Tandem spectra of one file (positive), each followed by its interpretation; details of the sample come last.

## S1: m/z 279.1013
strong (>30%): 84.0444 [C4H6NO+ (loss of C6H13NO4S)] 104.0529 [C4H10NS+ (loss of C6H9NO5)] 133.0311 [C5H9O2S+ (*C(CCSC)C(=O)O)] 150.0587 [C5H12NO2S+ (*NC(CCSC)C(=O)O)] 168.0656 [C8H10NO3+ (loss of C2H9NO2S)]
medium (5-30%): 61.0121 [C2H5S+] 85.0279 [C4H5O2+ (loss of C6H14N2O3S)] 86.0589 [C4H8NO+ (loss of C6H11NO4S)] 87.0266 [C4H7S+ (loss of C6H12N2O5)] 99.0428 [C5H7O2+ (loss of C5H12N2O3S)] 102.0551 [C4H8NO2+ (*CCC(N)C(=O)O)] 122.0610 [C7H8NO+ (loss of C3H11NO4S)] 128.1057 [C7H14NO+ (loss of C3H5NO4S)] 130.0497 [C5H8NO3+ (*C(=O)CCC(N)C(=O)O)] 149.0225 [C8H5O3+ (loss of C2H14N2O2S)] 151.0601 170.0640 [C8H12NOS+ (loss of C2H7NO4)] 216.1241 [C10H18NO4+ (loss of HNOS)]
Assignment: [M+H]+ of C10H18N2O5S, probably gamma-Glutamylmethionine, CSCCC(NC(=O)CCC(N)C(=O)O)C(=O)O. Likely class: Carboxylic acids and derivatives. tR 29 s.
Structure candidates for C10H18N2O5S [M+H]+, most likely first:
- gamma-Glutamylmethionine, CSCCC(NC(=O)CCC(N)C(=O)O)C(=O)O: 0.74
- something else: 0.26

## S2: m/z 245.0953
strong (>30%): 125.0704 [C6H9N2O+ (loss of C4H8O2S)] 181.0972 [C9H13N2O2+ (loss of CH4OS)]
medium (5-30%): 153.1023 [C8H13N2O+ (loss of C2H4O2S)] 182.1001
weak (<5%): 84.0444 126.0734 127.0495 [C5H7N2O2+ (loss of C5H10OS)]
Assignment: Tentatively Cyclo(L-Pro-OMet), C[S+]([O-])CCC1NC(=O)C2CCCN2C1=O or a related isomer (C10H16N2O3S, [M+H]+). Likely class: Carboxylic acids and derivatives. tR 30 s.
Structure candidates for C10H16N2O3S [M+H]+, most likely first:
- Cyclo(L-Pro-OMet), C[S+]([O-])CCC1NC(=O)C2CCCN2C1=O: 0.63
- something else: 0.37

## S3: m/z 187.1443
strong (>30%): 86.0963 [C5H12N+ (loss of C4H7NO2)] 128.1057 [C7H14NO+ (loss of C2H5NO)] 145.1333 [C7H17N2O+ (loss of C2H2O)]
medium (5-30%): 69.0700 [C5H9+ (loss of C4H10N2O2)] 87.0987 98.0596 [C5H8NO+ (loss of C4H11NO)] 126.0912 [C7H12NO+ (loss of C2H7NO)] 129.1099
weak (<5%): 81.0698 [C6H9+ (loss of C3H10N2O2)] 131.0835 [C5H11N2O2+ (loss of C4H8)]
Assignment: [M+H]+ of C9H18N2O2; best candidate, uncertain: N-(5-acetamidopentyl)acetamide, CC(=O)NCCCCCNC(C)=O. Likely class: Carboxylic acids and derivatives. tR 48 s.
Structure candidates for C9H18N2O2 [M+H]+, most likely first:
- N-(5-acetamidopentyl)acetamide, CC(=O)NCCCCCNC(C)=O: 0.52
- something else: 0.48

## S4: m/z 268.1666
strong (>30%): 125.0708 [C6H9N2O+ (loss of C7H13NO2)] 209.1300 [C11H17N2O2+ (loss of C2H5NO)]
medium (5-30%): 70.0652 [C4H8N+ (loss of C9H14N2O3)] 84.0825 [C5H10N+ (loss of C8H12N2O3)] 114.0916 [C6H12NO+ (loss of C7H10N2O2)] 119.0608 [C7H7N2+ (loss of C6H15NO3)] 154.0726 181.1324 [C10H17N2O+ (loss of C3H5NO2)] 193.0530 197.0087 209.1010 210.1316 215.0264 226.1525 [C11H20N3O2+ (loss of C2H2O)] 227.1550 245.0098 251.1373 [C13H19N2O3+ (loss of NH3)]
Assignment: Ion C13H22N3O3+, likely [M+H]+ of C13H21N3O3; structure open. Likely class: Carboxylic acids and derivatives. A better scan would help confirm this. tR 74 s.
Structure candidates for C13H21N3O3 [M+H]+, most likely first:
- CC(=O)NCCCCC1NC(=O)C2CCCN2C1=O (in silico): 0.17
- something else: 0.83

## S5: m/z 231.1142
strong (>30%): 143.0732 158.0970 [C11H12N+ (loss of C2H3NO2)]
medium (5-30%): 118.0645 [C8H8N+ (loss of C5H7NO2)] 130.0653 [C9H8N+ (loss of C4H7NO2)] 144.0809 [C10H10N+ (loss of C3H5NO2)] 146.0609 [C9H8NO+ (loss of C4H7NO)] 154.0659 [C11H8N+ (loss of C2H7NO2)] 156.0811 [C11H10N+ (loss of C2H5NO2)] 157.0896 159.1013 167.0728 168.0806 [C12H10N+ (loss of CH5NO2)] 169.0836
weak (<5%): 117.0593 141.0677 155.0702 214.0890 215.0240
Assignment: [M+H]+ of C13H14N2O2; best candidate, uncertain: Tetrahydroharman-3-carboxylic acid, CC1NC(C(=O)O)Cc2c1[nH]c1ccccc21. Likely class: Harmala alkaloids. A better scan would help confirm this. tR 116 s.
Structure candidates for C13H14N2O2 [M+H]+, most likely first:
- Tetrahydroharman-3-carboxylic acid, CC1NC(C(=O)O)Cc2c1[nH]c1ccccc21: 0.67
- CC1c2c([nH]c3ccccc23)CNC1C(=O)O: 0.03
- something else: 0.30

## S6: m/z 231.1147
strong (>30%): 143.0723 158.0971 [C11H12N+ (loss of C2H3NO2)]
medium (5-30%): 118.0647 [C8H8N+ (loss of C5H7NO2)] 130.0668 [C9H8N+ indolylmethyl (quinolinium)] 144.0810 [C10H10N+ (loss of C3H5NO2)] 146.0605 [C9H8NO+ (loss of C4H7NO)] 154.0665 [C11H8N+ (loss of C2H7NO2)] 156.0811 [C11H10N+ (loss of C2H5NO2)] 157.0894 159.1003 167.0723 168.0820 [C12H10N+ (loss of CH5NO2)] 169.0847 182.0854
weak (<5%): 131.0714 188.0699 [C11H10NO2+ (loss of C2H5N)] 211.0906 214.0878
Assignment: [M+H]+ of C13H14N2O2, probably Tetrahydroharman-3-carboxylic acid, CC1NC(C(=O)O)Cc2c1[nH]c1ccccc21. Likely class: Harmala alkaloids. tR 145 s.
Structure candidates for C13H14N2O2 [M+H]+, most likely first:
- Tetrahydroharman-3-carboxylic acid, CC1NC(C(=O)O)Cc2c1[nH]c1ccccc21: 0.86
- something else: 0.14

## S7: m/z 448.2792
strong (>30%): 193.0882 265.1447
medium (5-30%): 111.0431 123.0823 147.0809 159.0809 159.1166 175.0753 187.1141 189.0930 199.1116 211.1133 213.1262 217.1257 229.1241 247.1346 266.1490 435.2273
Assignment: Best ion formula, uncertain: C19H38N5O7+. This ion alone may not settle the call. tR 173 s.

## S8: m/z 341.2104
strong (>30%): 235.1460 [C13H19N2O2+ (loss of C4H10O3)] 253.1574 [C13H21N2O3+ (loss of C4H8O2)] 323.1994 [C17H27N2O4+ (loss of H2O)]
medium (5-30%): 105.0340 [C7H5O+] 163.0770 [C10H11O2+ (loss of C7H18N2O3)] 177.1395 [C11H17N2+ (loss of C6H12O5)] 207.1510 [C12H19N2O+ (loss of C5H10O4)] 219.1513 [C13H19N2O+ (loss of C4H10O4)] 223.1464 [C12H19N2O2+ (loss of C5H10O3)] 233.1306 236.1487 237.1615 [C13H21N2O2+ (loss of C4H8O3)] 249.1611 [C14H21N2O2+ (loss of C3H8O3)] 251.1413 [C13H19N2O3+ (loss of C4H10O2)] 254.1594 277.1580 [C15H21N2O3+ (loss of C2H8O2)] 295.1686 [C15H23N2O4+ (loss of C2H6O)] 341.2095 [precursor]
Assignment: Best ion formula, uncertain: C17H29N2O5+. tR 181 s.

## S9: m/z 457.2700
strong (>30%): 215.1407 243.1364
medium (5-30%): 86.0960 [C5H12N+] 116.0713 [C5H10NO2+] 197.1293 [C10H17N2O2+] 216.1434 362.1732 [C18H24N3O5+ (loss of C3H13NO2)]
weak (<5%): 72.0797 102.0562 [C4H8NO2+] 129.0669 156.0801 170.1196 215.0805 225.1250 233.0756 244.1360 249.0861 455.2345
Assignment: Ion C21H37N4O7+, likely [M+H]+ of C21H36N4O7; structure open. A better scan would help confirm this. tR 191 s.
Structure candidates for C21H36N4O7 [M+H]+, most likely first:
- CCC(C)C(NC(=O)C(N)CCC(=O)O)C(=O)NC(C(=O)N1CCCC1C(=O)O)C(C)C (in silico): 0.05
- CC(C)CC(NC(=O)C(N)CCC(=O)O)C(=O)NC(C(=O)N1CCCC1C(=O)O)C(C)C (in silico): 0.05
- something else: 0.90

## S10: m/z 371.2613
strong (>30%): 145.1019 [C11H13+] 147.1179 [C11H15+] 159.1180 [C12H15+] 211.1493 [C16H19+ (loss of C8H16O3)] 225.1656 [C17H21+ (loss of C7H14O3)] 231.1759 [C16H23O+ (loss of C8H12O2)] 249.1867 [C16H25O2+ (loss of C8H10O)] 252.1888 335.2385 [C24H31O+ (loss of 2 H2O)] 353.2503 [C24H33O2+ (loss of H2O)]
medium (5-30%): 143.0868 [C11H11+] 157.1022 [C12H13+] 183.1180 [C14H15+ (loss of C10H20O3)] 185.1334 [C14H17+ (loss of C10H18O3)] 197.1337 [C15H17+ (loss of C9H18O3)] 237.1659 [C18H21+ (loss of C6H14O3)] 354.2553 371.2620 [precursor]
Assignment: Ion C24H35O3+, likely [M+H-2H2O]+ of C24H38O5; structure open. Likely class: Steroids and steroid derivatives. A better scan would help confirm this. tR 269 s.

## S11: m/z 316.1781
strong (>30%): 105.0344 [C7H5O+] 149.0603 [C9H9O2+ (loss of C6H17NO4)]
medium (5-30%): 81.0705 [C6H9+] 106.0501 [C3H8NO3+] 133.1017 [C10H13+ (loss of C5H13NO6)] 137.0621 147.1172 [C11H15+ (loss of C4H11NO6)] 150.0636 151.0766 [C9H11O2+ (loss of C6H15NO4)] 165.1295 193.1240 [C12H17O2+ (loss of C3H9NO4)] 196.0995 212.2045 243.1147
weak (<5%): 105.0690 [C8H9+] 107.0852 [C8H11+] 175.1129 [C12H15O+ (loss of C3H11NO5)] 252.1629
Assignment: Best ion formula, uncertain: C15H26NO6+. A better scan would help confirm this. tR 270 s.

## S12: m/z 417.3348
strong (>30%): 145.1005 [C11H13+] 159.1149 381.3143 [C27H41O+ (loss of 2 H2O)] 399.3224 [C27H43O2+ (loss of H2O)]
medium (5-30%): 105.0340 [C7H5O+] 109.1013 [C8H13+] 133.0999 [C10H13+] 147.1146 161.1310 [C12H17+] 199.1465 [C15H19+] 213.1611 227.1781 [C17H23+ (loss of C10H22O3)] 253.1923 255.2089 [C19H27+ (loss of C8H18O3)] 363.3025 [C27H39+ (loss of 3 H2O)] 382.3161 400.3285 415.3023
Assignment: Tentatively 5beta-Bufol, CC(CCCC(C)(O)CO)C1CCC2C3C(O)CC4CC(O)CCC4(C)C3CC(O)C12C or a related isomer (C27H48O5, [M+H-2H2O]+). Likely class: Steroids and steroid derivatives. A better scan would help confirm this. tR 322 s.

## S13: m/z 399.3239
strong (>30%): 130.0491 145.0988 381.3136 [C27H41O+ (loss of H2O)]
medium (5-30%): 95.0847 [C7H11+] 107.0862 [C8H11+] 121.1014 [C9H13+] 133.1002 [C10H13+] 147.0748 147.1171 [C11H15+] 149.0578 157.1015 [C12H13+] 159.1168 [C12H15+] 171.1173 [C13H15+] 199.1457 227.1773 [C17H23+ (loss of C10H20O2)] 253.1936 [C19H25+ (loss of C8H18O2)] 254.2010 382.3212
Assignment: Best ion formula, uncertain: C27H43O2+. tR 323 s.

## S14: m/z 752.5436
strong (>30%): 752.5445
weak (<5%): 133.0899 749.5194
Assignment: Best ion formula, uncertain: C39H79NO10P+. tR 435 s.

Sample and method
Species: Homo sapiens
Acquired on: maXis
Preparation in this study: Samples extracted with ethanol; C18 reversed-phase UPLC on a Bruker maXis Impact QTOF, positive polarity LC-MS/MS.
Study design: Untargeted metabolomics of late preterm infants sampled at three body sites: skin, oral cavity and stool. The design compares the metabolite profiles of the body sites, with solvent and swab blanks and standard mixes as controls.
Clinical group: healthy late preterm infant
Material: feces
Method: C18 RP-UPLC maXis Impact positive mode
Repository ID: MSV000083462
